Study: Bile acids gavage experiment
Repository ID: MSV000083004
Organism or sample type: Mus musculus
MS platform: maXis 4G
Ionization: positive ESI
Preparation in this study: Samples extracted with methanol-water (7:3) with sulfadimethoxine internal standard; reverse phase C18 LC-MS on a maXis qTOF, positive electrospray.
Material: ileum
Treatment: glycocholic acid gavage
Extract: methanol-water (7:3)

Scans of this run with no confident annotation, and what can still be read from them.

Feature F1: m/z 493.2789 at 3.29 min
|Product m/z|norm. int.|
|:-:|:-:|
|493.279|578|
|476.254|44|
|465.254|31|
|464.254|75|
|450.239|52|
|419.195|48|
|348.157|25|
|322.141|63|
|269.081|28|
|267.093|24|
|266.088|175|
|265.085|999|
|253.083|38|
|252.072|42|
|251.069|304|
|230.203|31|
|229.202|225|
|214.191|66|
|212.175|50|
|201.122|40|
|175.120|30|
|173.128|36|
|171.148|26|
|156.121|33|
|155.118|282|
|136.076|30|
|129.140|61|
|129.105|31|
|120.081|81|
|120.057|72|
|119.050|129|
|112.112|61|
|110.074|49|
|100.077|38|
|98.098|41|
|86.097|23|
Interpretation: [M+H]+ of C28H36N4O4; a weak lead is O=C1C2c3cc(ccc3OC2c2ccc(O)cc2)C2CC(O)=NCCCN1CCCCNCCCN2 or something close to it. (p = 0.51).
Structure candidates for C28H36N4O4 [M+H]+, most likely first: O=C1C2c3cc(ccc3OC2c2ccc(O)cc2)C2CC(O)=NCCCN1CCCCNCCCN2: 35% | O=C1CC2NCCCNCCCCN(CCCN1)C(=O)C=Cc1ccc(O)c(c1)Oc1ccc2cc1: 12% | O=C1CC2NCCCNCCCCN(CCCN1)C(=O)C1c3c(cccc32)OC1c1ccc(O)cc1: 11% | O=C1CC2NCCCCNCCCN(CCCN1)C(=O)C1c3cc2ccc3OC1c1ccc(O)cc1: 6% | something else: 36%
Fragment ions: 493.279 = C28H37N4O4+ (precursor) | 476.254 = C28H34N3O4+ | 464.254 = C27H34N3O4+ | 450.239 = C26H32N3O4+ | 419.195 = C25H27N2O4+ | 265.085 = C17H13O3+ | 229.202 = C11H25N4O+ | 214.191 = C11H24N3O+ | 212.175 = C11H22N3O+ | 201.122 = C9H17N2O3+ | 155.118 = C8H15N2O+ | 120.081 = C8H10N+ | 119.050 = C8H7O+ | 112.112 = C7H14N+

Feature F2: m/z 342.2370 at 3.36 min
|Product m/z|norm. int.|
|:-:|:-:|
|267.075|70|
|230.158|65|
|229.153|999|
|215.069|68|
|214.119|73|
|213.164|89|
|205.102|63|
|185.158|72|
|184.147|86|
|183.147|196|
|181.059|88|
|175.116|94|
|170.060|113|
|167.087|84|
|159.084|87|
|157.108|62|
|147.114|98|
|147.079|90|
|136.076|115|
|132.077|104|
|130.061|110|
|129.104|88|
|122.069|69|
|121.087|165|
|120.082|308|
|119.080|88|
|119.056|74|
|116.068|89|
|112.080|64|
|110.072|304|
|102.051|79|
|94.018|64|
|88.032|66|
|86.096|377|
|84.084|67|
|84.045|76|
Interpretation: C17H32N3O4+; most likely C17H31N3O4 as [M+H]+. No structure assigned. (p = 0.81).
Structure candidates for C17H31N3O4 [M+H]+, most likely first: diprotin A, CCC(C)C(N)C(=O)N1CCCC1C(=O)NC(C(=O)O)C(C)CC: 10% | Ile-Ile-Pro, CCC(C)C(N)C(=O)NC(C(=O)N1CCCC1C(=O)O)C(C)CC: 6% | Ile-Leu-Pro, CCC(C)C(N)C(=O)NC(CC(C)C)C(=O)N1CCCC1C(=O)O: 4% | CCC(C)C(N)C(=O)N1CCC(C(=O)NC(C(=O)O)C(C)C)CC1: 3% | something else: 77%
Fragment ions: 214.119 = C9H16N3O3+ | 213.164 = C16H21+ | 170.060 = C11H8NO+ | 136.076 = C8H10NO+ | 132.077 = C4H10N3O2+ | 130.061 = C4H8N3O2+ | 121.087 = C5H13O3+ | 120.082 = C8H10N+ | 110.072 = C5H8N3+ | 86.096 = C5H12N+ | 84.045 = C4H6NO+

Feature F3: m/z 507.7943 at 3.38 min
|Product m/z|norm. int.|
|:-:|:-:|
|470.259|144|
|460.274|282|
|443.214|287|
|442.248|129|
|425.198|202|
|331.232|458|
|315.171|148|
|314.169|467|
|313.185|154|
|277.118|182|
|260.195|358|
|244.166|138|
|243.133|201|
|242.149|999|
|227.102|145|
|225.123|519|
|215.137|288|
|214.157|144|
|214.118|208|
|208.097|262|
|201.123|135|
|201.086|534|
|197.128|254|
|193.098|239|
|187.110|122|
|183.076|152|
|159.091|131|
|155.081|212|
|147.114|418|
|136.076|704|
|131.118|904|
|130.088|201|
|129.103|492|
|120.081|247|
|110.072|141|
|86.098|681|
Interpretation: By mass alone: 159.091 C10H11N2+, 136.076 C8H10NO+, 129.103 C6H13N2O+, 120.081 C8H10N+. Often a marker: 136.076 (tyrosine immonium), 120.081 (phenylalanine immonium); isomers are possible.

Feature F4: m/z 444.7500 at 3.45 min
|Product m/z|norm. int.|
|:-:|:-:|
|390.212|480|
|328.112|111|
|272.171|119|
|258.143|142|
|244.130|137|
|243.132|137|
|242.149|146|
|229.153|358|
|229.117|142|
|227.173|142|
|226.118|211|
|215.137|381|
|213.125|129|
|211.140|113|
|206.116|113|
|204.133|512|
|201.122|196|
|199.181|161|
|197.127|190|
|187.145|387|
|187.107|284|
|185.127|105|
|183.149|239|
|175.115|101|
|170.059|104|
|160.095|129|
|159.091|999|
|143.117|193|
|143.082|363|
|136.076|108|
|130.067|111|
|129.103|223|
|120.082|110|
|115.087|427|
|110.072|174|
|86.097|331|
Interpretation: By mass alone: 159.091 C10H11N2+, 115.087 C5H11N2O+, 86.097 C5H12N+. Often a marker: 159.091 (tryptophan immonium), 86.097 (leucine or isoleucine immonium); isomers are possible.

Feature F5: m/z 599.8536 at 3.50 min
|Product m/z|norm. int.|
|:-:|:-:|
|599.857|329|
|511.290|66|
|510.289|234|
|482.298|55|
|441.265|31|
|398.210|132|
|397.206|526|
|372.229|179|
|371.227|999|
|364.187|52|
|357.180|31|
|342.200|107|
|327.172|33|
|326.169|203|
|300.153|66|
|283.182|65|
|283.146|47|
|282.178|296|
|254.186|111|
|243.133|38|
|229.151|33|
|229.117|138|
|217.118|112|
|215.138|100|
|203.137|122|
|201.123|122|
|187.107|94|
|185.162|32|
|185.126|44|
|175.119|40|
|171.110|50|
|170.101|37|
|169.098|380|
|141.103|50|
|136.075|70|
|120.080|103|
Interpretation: By mass alone: 141.103 C7H13N2O+, 120.080 C8H10N+.

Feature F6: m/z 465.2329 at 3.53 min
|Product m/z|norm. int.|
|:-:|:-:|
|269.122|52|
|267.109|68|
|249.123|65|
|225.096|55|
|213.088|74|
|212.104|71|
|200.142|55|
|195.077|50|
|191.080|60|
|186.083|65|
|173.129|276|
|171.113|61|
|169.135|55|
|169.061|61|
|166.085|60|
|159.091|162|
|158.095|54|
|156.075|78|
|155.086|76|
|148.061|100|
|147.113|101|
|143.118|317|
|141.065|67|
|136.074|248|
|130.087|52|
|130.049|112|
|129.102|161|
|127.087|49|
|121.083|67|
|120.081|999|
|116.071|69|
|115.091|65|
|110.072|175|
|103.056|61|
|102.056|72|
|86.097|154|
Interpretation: By mass alone: 169.135 C9H17N2O+, 159.091 C10H11N2+, 155.086 C12H11+, 141.065 C6H9N2O2+, 130.087 C6H12NO2+, 130.049 C5H8NO3+, 120.081 C8H10N+, 116.071 C5H10NO2+, 86.097 C5H12N+. Often a marker: 159.091 (tryptophan immonium), 120.081 (phenylalanine immonium), 86.097 (leucine or isoleucine immonium); isomers are possible.

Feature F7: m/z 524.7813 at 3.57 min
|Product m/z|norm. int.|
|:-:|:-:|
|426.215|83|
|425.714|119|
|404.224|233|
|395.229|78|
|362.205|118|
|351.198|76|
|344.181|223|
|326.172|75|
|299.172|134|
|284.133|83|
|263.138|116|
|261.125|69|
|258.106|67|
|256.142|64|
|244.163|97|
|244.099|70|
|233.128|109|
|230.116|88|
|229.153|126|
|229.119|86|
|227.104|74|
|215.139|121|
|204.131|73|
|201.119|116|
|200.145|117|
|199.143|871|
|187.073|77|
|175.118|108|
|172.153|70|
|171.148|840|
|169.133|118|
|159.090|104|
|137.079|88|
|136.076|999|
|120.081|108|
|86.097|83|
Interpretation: By mass alone: 136.076 C8H10NO+, 120.081 C8H10N+, 86.097 C5H12N+. Often a marker: 136.076 (tyrosine immonium); isomers are possible.

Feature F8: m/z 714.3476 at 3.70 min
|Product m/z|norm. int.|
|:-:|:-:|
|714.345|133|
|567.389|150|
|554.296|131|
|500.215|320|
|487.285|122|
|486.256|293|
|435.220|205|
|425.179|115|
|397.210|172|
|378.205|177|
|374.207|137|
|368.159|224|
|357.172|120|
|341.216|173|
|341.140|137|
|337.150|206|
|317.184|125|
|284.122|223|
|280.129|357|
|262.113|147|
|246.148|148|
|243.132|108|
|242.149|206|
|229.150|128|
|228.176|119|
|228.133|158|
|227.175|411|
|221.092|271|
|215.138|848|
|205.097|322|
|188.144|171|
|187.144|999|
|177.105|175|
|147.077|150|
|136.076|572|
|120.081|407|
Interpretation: C34H48N7O10+; most likely C34H47N7O10 as [M+H]+. No structure assigned. (p = 0.85).
Fragment ions: 714.345 = C34H48N7O10+ (precursor) | 500.215 = C24H30N5O7+ | 262.113 = C8H16N5O5+ | 246.148 = C15H20NO2+ | 242.149 = C11H20N3O3+ | 228.133 = C10H18N3O3+ | 227.175 = C12H23N2O2+ | 221.092 = C11H13N2O3+ | 205.097 = C11H13N2O2+ | 188.144 = C13H18N+ | 187.144 = C9H19N2O2+ | 147.077 = C5H11N2O3+ | 136.076 = C8H10NO+ | 120.081 = C8H10N+

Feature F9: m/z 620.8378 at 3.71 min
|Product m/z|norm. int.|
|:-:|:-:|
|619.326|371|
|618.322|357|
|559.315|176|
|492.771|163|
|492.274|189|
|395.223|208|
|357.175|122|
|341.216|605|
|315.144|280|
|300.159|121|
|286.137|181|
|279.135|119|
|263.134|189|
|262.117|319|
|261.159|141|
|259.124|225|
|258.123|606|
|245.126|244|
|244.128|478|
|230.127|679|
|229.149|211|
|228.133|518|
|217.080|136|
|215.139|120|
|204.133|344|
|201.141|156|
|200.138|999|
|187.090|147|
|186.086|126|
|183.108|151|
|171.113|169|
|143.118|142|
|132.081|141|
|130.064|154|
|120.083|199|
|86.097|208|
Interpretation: By mass alone: 132.081 C9H10N+, 130.064 C9H8N+, 86.097 C5H12N+. Often a marker: 130.064 (indole methylene), 86.097 (leucine or isoleucine immonium); isomers are possible.

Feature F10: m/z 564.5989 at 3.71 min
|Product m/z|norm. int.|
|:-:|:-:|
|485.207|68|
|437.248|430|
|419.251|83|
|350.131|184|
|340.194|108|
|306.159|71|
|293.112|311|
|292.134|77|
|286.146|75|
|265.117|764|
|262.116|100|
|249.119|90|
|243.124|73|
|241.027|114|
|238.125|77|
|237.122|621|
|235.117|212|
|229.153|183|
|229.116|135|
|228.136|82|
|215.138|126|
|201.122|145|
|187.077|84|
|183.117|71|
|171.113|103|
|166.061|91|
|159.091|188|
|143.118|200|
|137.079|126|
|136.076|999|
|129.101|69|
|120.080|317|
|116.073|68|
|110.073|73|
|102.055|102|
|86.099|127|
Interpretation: By mass alone: 159.091 C10H11N2+, 120.080 C8H10N+, 102.055 C4H8NO2+. Often a marker: 159.091 (tryptophan immonium), 120.080 (phenylalanine immonium); isomers are possible.

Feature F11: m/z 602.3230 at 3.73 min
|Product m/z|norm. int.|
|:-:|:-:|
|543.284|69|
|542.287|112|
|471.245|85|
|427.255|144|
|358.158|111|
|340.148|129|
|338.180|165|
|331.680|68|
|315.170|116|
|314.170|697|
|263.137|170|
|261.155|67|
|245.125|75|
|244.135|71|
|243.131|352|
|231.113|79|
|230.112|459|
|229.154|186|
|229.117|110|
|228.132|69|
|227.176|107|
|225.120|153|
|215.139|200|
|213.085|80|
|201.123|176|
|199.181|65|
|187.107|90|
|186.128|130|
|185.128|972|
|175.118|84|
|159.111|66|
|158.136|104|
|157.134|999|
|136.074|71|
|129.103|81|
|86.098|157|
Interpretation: By mass alone: 129.103 C6H13N2O+.

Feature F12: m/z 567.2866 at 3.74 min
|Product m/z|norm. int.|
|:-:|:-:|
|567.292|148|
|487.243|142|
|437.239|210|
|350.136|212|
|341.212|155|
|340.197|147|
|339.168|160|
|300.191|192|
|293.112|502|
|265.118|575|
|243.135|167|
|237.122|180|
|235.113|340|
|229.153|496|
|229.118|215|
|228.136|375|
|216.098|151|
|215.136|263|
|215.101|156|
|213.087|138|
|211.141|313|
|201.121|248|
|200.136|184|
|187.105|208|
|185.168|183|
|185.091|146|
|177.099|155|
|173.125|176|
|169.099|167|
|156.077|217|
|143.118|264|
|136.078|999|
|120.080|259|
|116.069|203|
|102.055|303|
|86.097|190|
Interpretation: By mass alone: 120.080 C8H10N+, 102.055 C4H8NO2+, 86.097 C5H12N+. Often a marker: 120.080 (phenylalanine immonium), 86.097 (leucine or isoleucine immonium); isomers are possible.

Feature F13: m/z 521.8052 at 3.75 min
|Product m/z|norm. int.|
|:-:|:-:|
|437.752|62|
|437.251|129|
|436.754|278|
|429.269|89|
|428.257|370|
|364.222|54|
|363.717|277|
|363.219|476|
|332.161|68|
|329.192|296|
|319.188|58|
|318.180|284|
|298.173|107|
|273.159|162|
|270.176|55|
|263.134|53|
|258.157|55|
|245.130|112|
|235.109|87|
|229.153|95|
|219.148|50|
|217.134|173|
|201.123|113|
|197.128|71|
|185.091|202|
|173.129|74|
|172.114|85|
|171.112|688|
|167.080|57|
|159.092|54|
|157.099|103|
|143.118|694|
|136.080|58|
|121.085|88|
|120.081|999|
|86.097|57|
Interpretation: By mass alone: 143.118 C7H15N2O+, 120.081 C8H10N+, 86.097 C5H12N+. Often a marker: 120.081 (phenylalanine immonium); isomers are possible.

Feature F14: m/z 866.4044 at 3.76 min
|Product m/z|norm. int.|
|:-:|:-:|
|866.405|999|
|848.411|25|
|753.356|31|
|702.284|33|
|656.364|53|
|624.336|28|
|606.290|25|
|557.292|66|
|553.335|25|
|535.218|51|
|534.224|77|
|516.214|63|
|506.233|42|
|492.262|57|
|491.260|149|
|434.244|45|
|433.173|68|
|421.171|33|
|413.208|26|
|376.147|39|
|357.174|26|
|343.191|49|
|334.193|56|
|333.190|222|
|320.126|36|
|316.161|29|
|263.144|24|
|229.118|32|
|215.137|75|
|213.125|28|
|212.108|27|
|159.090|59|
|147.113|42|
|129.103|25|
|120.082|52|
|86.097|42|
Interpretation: By mass alone: 147.113 C6H15N2O2+, 129.103 C6H13N2O+, 120.082 C8H10N+, 86.097 C5H12N+. Often a marker: 120.082 (phenylalanine immonium), 86.097 (leucine or isoleucine immonium); isomers are possible.

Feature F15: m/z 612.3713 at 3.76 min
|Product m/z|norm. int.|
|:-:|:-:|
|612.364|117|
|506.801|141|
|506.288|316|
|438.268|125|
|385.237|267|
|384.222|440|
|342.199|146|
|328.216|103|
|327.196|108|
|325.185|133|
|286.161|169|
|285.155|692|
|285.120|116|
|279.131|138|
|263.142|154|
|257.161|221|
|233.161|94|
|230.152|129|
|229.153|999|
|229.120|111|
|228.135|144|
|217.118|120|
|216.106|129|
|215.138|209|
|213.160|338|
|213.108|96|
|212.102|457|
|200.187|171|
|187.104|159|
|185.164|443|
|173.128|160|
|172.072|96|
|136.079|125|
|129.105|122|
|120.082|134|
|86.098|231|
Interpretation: C28H50N7O8+; most likely C28H49N7O8 as [M+H]+. No structure assigned. A better scan would help confirm this. (p = 0.81).
Fragment ions: 506.288 = C26H40N3O7+ | 438.268 = C16H36N7O7+ | 342.199 = C11H28N5O7+ | 328.216 = C20H28N2O2+• | 327.196 = C21H27O3+ | 285.120 = C11H17N4O5+ | 263.142 = C19H19O+ | 257.161 = C11H21N4O3+ | 233.161 = C9H21N4O3+ | 229.120 = C11H13N6+ | 228.135 = C10H18N3O3+ | 215.138 = C10H19N2O3+ | 213.160 = C11H21N2O2+ | 212.102 = C9H14N3O3+ | 200.187 = C9H22N5+ | 173.128 = C8H17N2O2+ | 172.072 = C6H10N3O3+

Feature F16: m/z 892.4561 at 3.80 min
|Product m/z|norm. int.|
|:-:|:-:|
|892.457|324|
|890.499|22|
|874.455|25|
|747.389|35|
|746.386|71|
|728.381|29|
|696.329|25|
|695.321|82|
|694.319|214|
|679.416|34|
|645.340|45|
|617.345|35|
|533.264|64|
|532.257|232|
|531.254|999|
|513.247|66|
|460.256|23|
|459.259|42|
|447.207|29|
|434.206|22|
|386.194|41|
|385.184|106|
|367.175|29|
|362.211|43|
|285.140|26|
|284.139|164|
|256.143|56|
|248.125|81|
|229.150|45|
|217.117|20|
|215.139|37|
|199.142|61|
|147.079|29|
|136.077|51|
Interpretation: [M+H]+ of C44H61N9O11; probably CC(C)C(N)C(=O)NC(C(=O)NC(Cc1ccc(O)cc1)C(=O)N1CCCC1C(=O)NC(Cc1c[nH]c2ccccc12)C(=O)NC(C(=O)NC(CCC(N)=O)C(=O)O)C(C)O)C(C)C or a near isomer. Likely class: Polypeptides. (p = 0.76).
Structure candidates for C44H61N9O11 [M+H]+, most likely first: CC(C)C(N)C(=O)NC(C(=O)NC(Cc1ccc(O)cc1)C(=O)N1CCCC1C(=O)NC(Cc1c[nH]c2ccccc12)C(=O)NC(C(=O)NC(CCC(N)=O)C(=O)O)C(C)O)C(C)C: 76% | something else: 24%
Fragment ions: 892.457 = C44H62N9O11+ (precursor) | 284.139 = C16H18N3O2+
